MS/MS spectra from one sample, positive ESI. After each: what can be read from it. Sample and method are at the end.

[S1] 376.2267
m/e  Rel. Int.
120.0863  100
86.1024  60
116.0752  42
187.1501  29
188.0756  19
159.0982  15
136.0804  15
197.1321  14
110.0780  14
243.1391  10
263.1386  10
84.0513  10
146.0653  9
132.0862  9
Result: Ion formula C20H30N3O4+; adduct and structure open. This scan alone may not settle the call. Much of the strong signal is not assigned to this ion. RT = 211 s

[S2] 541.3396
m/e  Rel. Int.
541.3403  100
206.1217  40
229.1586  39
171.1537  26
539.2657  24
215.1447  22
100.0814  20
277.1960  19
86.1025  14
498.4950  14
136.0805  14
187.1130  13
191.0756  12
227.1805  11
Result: Ion formula probably C30H45N4O5+. This scan alone may not settle the call. RT = 211 s

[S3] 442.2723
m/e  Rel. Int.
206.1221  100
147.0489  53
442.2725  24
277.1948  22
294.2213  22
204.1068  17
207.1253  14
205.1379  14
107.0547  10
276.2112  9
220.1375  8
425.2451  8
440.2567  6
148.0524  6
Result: Ion formula C25H36N3O4+; adduct and structure open. This scan alone may not settle the call. Much of the strong signal is not assigned to this ion. RT = 212 s

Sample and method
Instrument: impact
Study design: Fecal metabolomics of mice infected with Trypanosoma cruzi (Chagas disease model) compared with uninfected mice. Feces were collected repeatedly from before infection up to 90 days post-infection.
Method: LC-MS C18 positive ESI, maXis Impact
Run type: pooled QC
Tags: Chagas, fecal, Trypanosoma cruzi
MassIVE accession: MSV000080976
